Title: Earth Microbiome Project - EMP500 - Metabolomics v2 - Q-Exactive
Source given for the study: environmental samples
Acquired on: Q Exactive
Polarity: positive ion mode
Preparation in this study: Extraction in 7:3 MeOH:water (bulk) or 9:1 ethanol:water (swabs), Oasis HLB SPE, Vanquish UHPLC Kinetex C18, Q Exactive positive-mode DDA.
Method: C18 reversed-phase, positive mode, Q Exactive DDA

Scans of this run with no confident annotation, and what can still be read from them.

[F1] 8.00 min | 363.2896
71.0858 | 5 "C5H11+"
81.0700 | 7 "C6H9+"
95.0856 | 5 "C7H11+"
109.0649 | 5 "C7H9O+"
123.0804 | 12 "C8H11O+"
179.1430 | 100 "C12H19O+"
331.2630 | 7 "C22H35O2+"
363.2895 | 72 "C23H39O3+ precursor"
What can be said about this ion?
[M+H]+ of C23H38O3; a weak lead is methyl 11-(3,4-dimethyl-5-pentylfuran-2-yl)undec-10-enoate, CCCCCc1oc(C=CCCCCCCCCC(=O)OC)c(C)c1C or something close to it. Likely class: Fatty Acyls.
Ranked candidates for C23H38O3 [M+H]+: 0.57 methyl 11-(3,4-dimethyl-5-pentylfuran-2-yl)undec-10-enoate, CCCCCc1oc(C=CCCCCCCCCC(=O)OC)c(C)c1C; 0.43 other

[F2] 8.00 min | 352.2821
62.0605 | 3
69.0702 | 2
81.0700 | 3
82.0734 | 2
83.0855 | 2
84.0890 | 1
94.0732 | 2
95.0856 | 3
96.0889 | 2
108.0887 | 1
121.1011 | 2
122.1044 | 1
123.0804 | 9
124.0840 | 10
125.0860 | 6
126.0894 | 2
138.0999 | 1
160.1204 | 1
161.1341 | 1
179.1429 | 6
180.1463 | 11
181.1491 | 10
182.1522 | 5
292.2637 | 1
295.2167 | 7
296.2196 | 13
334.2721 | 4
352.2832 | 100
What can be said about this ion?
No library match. No formula scored well. Precursor loses H2O to 334.2721, C4H8 to 296.2196. Fragments with one fitting formula: 123.0804 C8H11O+, 121.1011 C9H13+, 95.0856 C7H11+, 83.0855 C6H11+, 81.0700 C6H9+, 69.0702 C5H9+, 62.0605 C2H8NO+.

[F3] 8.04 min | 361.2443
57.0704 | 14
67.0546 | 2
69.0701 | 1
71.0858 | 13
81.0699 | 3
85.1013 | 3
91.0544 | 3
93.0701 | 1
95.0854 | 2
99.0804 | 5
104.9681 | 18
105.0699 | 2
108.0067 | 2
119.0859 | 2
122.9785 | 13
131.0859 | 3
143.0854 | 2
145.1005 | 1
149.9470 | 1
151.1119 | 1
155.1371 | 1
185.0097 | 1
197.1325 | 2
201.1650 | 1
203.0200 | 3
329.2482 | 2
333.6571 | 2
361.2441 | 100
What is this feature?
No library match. No formula scored well. Fragments with one fitting formula: 151.1119 C10H15O+, 143.0854 C11H11+, 131.0859 C10H11+, 119.0859 C9H11+, 105.0699 C8H9+, 99.0804 C6H11O+, 95.0854 C7H11+, 93.0701 C7H9+, 91.0544 C7H7+, 85.1013 C6H13+, 81.0699 C6H9+, 71.0858 C5H11+, 69.0701 C5H9+, 67.0546 C5H7+, 57.0704 C4H9+. Possible markers: 91.0544 (benzyl or tropylium).

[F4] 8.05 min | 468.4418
62.0605 | 19 "C2H8NO+"
81.0702 | 7 "C6H9+"
84.0807 | 6 "C5H10N+"
85.0649 | 14 "C5H9O+"
102.0914 | 21 "C5H12NO+"
225.2502 | 4
311.2948 | 47 "C20H39O2+"
328.3214 | 14 "C20H42NO2+"
368.3519 | 80 "C23H46NO2+"
442.8052 | 5
468.4416 | 100 "C29H58NO3+ precursor"
What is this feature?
[M+H]+ of C29H57NO3; probably CCCCCCCCCCCCCCCCCC(=O)OCCN1C(C)(C)CC(O)CC1(C)C or a near isomer. Likely class: Fatty Acyls.
Ranked candidates for C29H57NO3 [M+H]+: 0.72 CCCCCCCCCCCCCCCCCC(=O)OCCN1C(C)(C)CC(O)CC1(C)C; 0.28 other

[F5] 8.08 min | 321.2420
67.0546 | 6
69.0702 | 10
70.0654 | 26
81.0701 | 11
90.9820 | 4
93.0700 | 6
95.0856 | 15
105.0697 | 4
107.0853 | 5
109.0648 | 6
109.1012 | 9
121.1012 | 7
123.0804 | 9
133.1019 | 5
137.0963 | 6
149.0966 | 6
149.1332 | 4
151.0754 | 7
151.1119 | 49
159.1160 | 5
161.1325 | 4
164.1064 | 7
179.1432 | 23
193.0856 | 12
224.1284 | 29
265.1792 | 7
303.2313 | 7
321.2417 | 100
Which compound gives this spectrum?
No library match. No formula scored well. Precursor loses H2O to 303.2313, C4H8 to 265.1792. Fragments with one fitting formula: 161.1325 C12H17+, 151.1119 C10H15O+, 149.0966 C10H13O+, 137.0963 C9H13O+, 123.0804 C8H11O+, 121.1012 C9H13+, 109.1012 C8H13+, 109.0648 C7H9O+, 107.0853 C8H11+, 105.0697 C8H9+, 95.0856 C7H11+, 93.0700 C7H9+, 81.0701 C6H9+, 70.0654 C4H8N+, 69.0702 C5H9+, 67.0546 C5H7+. Possible markers: 70.0654 (proline immonium).

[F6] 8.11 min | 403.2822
83.0859 | 4 "C6H11+"
117.0895 | 4
121.0649 | 48 "C8H9O+"
122.0681 | 15
138.0915 | 13
139.0944 | 5
272.9459 | 5
371.2564 | 34 "C22H36NaO3+"
385.2719 | 94 "C23H38NaO3+"
403.2833 | 100 "C23H40NaO4+ precursor"
Annotation?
Ion formula probably C23H40NaO4+. Another ion of the same compound would help confirm this.

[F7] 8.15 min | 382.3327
55.0547 | 8 "C4H7+"
67.0548 | 6 "C5H7+"
69.0703 | 4 "C5H9+"
72.0811 | 100 "C4H10N+"
81.0700 | 7 "C6H9+"
83.0856 | 4 "C6H11+"
95.0856 | 7 "C7H11+"
97.1011 | 5 "C7H13+"
105.0699 | 38 "C8H9+"
118.0862 | 73 "C5H12NO2+"
122.0966 | 25 "C8H12N+"
382.3293 | 8 "C23H44NO3+ precursor"
What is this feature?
Likely the lipid FA 18:1 amide of valine (C23H43NO3, [M+H]+).

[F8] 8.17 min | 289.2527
57.0704 | 6 "C4H9+"
67.0546 | 11 "C5H7+"
79.0544 | 11 "C6H7+"
81.0701 | 27 "C6H9+"
91.0543 | 8 "C7H7+"
93.0697 | 19 "C7H9+"
95.0855 | 23 "C7H11+"
105.0700 | 8 "C8H9+"
107.0854 | 12 "C8H11+"
109.1012 | 14 "C8H13+"
119.0856 | 8 "C9H11+"
121.1012 | 29 "C9H13+"
131.0858 | 16 "C10H11+"
133.1010 | 17 "C10H13+"
135.1167 | 23 "C10H15+"
145.1010 | 15 "C11H13+"
147.1169 | 8 "C11H15+"
149.1328 | 10 "C11H17+"
159.1169 | 13 "C12H15+"
161.1326 | 11 "C12H17+"
163.1480 | 10 "C12H19+"
173.1322 | 11 "C13H17+"
175.1481 | 13 "C13H19+"
187.1480 | 12 "C14H19+"
189.1633 | 7 "C14H21+"
191.1796 | 8 "C14H23+"
271.2420 | 75 "C20H31+"
289.2526 | 100 "C20H33O+ precursor"
Best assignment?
C20H33O+; most likely C20H34O2 as [M+H-H2O]+. No structure assigned. Likely class: Fatty Acyls.

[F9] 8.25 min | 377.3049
55.0546 | 9 "C4H7+"
57.0704 | 9 "C4H9+"
67.0546 | 6 "C5H7+"
69.0701 | 15 "C5H9+"
71.0858 | 7 "C5H11+"
81.0701 | 17 "C6H9+"
83.0857 | 12 "C6H11+"
93.0697 | 6 "C7H9+"
95.0854 | 11 "C7H11+"
97.1013 | 7 "C7H13+"
104.9679 | 10
105.0700 | 5 "C8H9+"
109.1012 | 6 "C8H13+"
121.1010 | 7 "C9H13+"
122.9784 | 8
123.0806 | 20 "C8H11O+"
123.1168 | 7 "C9H15+"
147.1165 | 6 "C11H15+"
149.1322 | 6 "C11H17+"
179.1431 | 62 "C12H19O+"
193.1562 | 5
237.2323 | 6
307.3106 | 17
321.2414 | 8 "C20H33O3+"
321.3259 | 6
331.2616 | 11
359.1924 | 17
377.3076 | 100 "C24H41O3+ precursor"
Annotation?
Ion formula probably C24H41O3+.

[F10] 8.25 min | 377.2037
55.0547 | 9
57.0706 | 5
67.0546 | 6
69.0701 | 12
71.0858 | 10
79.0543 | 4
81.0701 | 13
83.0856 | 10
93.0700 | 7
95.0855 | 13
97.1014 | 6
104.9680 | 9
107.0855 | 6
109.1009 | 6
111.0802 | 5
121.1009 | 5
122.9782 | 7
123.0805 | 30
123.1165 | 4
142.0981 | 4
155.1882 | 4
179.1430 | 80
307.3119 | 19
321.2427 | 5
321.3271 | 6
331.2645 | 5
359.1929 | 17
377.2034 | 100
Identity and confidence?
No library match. Tentative formulas, best first: C15H29N4O7+, score 0.59. The first would be C15H28N4O7 as [M+H]+. Assuming C15H29N4O7+: main product ions: 359.1929 C15H27N4O6+, 179.1430 C12H19O+, 142.0981 C6H12N3O+, 123.1165 C9H15+, 123.0805 C8H11O+, 121.1009 C9H13+, 111.0802 C7H11O+, 109.1009 C8H13+, 107.0855 C8H11+, 97.1014 C7H13+, 95.0855 C7H11+, 93.0700 C7H9+, 83.0856 C6H11+, 81.0701 C6H9+, 79.0543 C6H7+, 71.0858 C5H11+, 69.0701 C5H9+, 67.0546 C5H7+, 57.0706 C4H9+, 55.0547 C4H7+. Precursor loses H2O to 359.1929.

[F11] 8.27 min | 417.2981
119.0856 | 4 "C9H11+"
341.0241 | 5
371.2542 | 9
385.2726 | 24 "C23H38NaO3+"
399.2866 | 100 "C24H40NaO3+"
417.2969 | 79 "C24H42NaO4+ precursor"
Identity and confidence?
Ion formula probably C24H42NaO4+.

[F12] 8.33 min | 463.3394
60.0568 | 5
76.8859 | 5
95.0853 | 7 "C7H11+"
97.0828 | 5
121.1013 | 7 "C9H13+"
199.8507 | 6
249.1600 | 6
342.6604 | 6
345.9105 | 5
375.3244 | 18 "C23H44NaO2+"
385.3070 | 13 "C24H42NaO2+"
403.3190 | 29 "C24H44NaO3+"
445.2728 | 9
445.3294 | 100 "C26H46NaO4+"
463.3416 | 70 "C26H48NaO5+ precursor"
Annotation?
Ion formula probably C26H48NaO5+.

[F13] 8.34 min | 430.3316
81.0701 | 6 "C6H9+"
120.0809 | 100 "C8H10N+"
161.9207 | 7
166.0864 | 83 "C9H12NO2+"
167.9948 | 6
200.9586 | 8
430.3277 | 43 "C27H44NO3+ precursor"
Identity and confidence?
A weak lead: FA 18:1 amide of phenylalanine, C27H43NO3, [M+H]+.

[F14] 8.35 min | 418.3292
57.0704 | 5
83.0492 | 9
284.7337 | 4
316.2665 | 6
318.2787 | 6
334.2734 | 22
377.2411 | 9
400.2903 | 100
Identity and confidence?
Ion formula C24H45NNaO3+; adduct and structure open. Another ion of the same compound would help confirm this.

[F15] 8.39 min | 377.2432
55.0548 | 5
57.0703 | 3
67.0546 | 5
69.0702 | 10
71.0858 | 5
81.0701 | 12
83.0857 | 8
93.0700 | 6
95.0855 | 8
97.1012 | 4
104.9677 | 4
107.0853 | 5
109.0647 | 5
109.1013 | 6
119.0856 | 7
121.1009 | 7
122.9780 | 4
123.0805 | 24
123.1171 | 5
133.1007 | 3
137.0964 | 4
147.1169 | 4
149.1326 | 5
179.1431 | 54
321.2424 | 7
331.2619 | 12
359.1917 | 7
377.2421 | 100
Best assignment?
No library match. No formula scored well. Fragments with one fitting formula: 149.1326 C11H17+, 147.1169 C11H15+, 137.0964 C9H13O+, 133.1007 C10H13+, 123.1171 C9H15+, 123.0805 C8H11O+, 121.1009 C9H13+, 119.0856 C9H11+, 109.1013 C8H13+, 109.0647 C7H9O+, 107.0853 C8H11+, 97.1012 C7H13+, 95.0855 C7H11+, 93.0700 C7H9+, 83.0857 C6H11+, 81.0701 C6H9+, 71.0858 C5H11+, 69.0702 C5H9+, 67.0546 C5H7+, 57.0703 C4H9+, 55.0548 C4H7+.

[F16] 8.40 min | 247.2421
55.0547 | 5 "C4H7+"
57.0704 | 6 "C4H9+"
67.0546 | 15 "C5H7+"
69.0702 | 9 "C5H9+"
79.0543 | 12 "C6H7+"
81.0700 | 26 "C6H9+"
83.0856 | 7 "C6H11+"
93.0699 | 26 "C7H9+"
95.0855 | 27 "C7H11+"
97.1014 | 5 "C7H13+"
107.0856 | 29 "C8H11+"
109.1012 | 15 "C8H13+"
121.1012 | 44 "C9H13+"
123.1167 | 8 "C9H15+"
124.0870 | 100
135.1168 | 39 "C10H15+"
149.1326 | 29 "C11H17+"
151.1478 | 4 "C11H19+"
163.1481 | 19 "C12H19+"
177.1636 | 12 "C13H21+"
191.1796 | 9 "C14H23+"
247.2421 | 68 "C18H31+ precursor"
Annotation?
Ion formula C18H31+; adduct and structure open.
Ranked candidates: 0.16 octadeca-7,9,12-trien-6-ol, CCCCCC=CCC=CC=CC(O)CCCCC as [M+H-H2O]+; 0.08 octadeca-9,12,15-trien-8-ol, CCC=CCC=CCC=CC(O)CCCCCCC as [M+H-H2O]+; 0.06 octadeca-3,6,9,12-tetraene, CCC=CCC=CCC=CCC=CCCCCC as [M+H]+; 0.70 other

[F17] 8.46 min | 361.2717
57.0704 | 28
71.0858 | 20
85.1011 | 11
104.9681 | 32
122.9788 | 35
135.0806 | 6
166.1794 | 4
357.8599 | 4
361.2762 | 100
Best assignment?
Ion formula probably C21H38NaO3+. Another ion of the same compound would help confirm this.

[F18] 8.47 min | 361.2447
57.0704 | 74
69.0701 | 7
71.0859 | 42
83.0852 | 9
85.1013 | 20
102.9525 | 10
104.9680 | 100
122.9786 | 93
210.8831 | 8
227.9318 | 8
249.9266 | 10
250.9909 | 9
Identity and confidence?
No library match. No formula scored well. Fragments with one fitting formula: 85.1013 C6H13+, 83.0852 C6H11+, 71.0859 C5H11+, 69.0701 C5H9+, 57.0704 C4H9+.

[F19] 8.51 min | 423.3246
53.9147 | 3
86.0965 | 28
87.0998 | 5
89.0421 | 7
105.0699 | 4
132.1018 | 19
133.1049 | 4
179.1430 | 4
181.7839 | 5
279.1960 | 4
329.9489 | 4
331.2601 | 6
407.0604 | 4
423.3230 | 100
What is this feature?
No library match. No formula scored well. Fragments with one fitting formula: 132.1018 C6H14NO2+, 105.0699 C8H9+, 86.0965 C5H12N+. Possible markers: 86.0965 (leucine or isoleucine immonium).
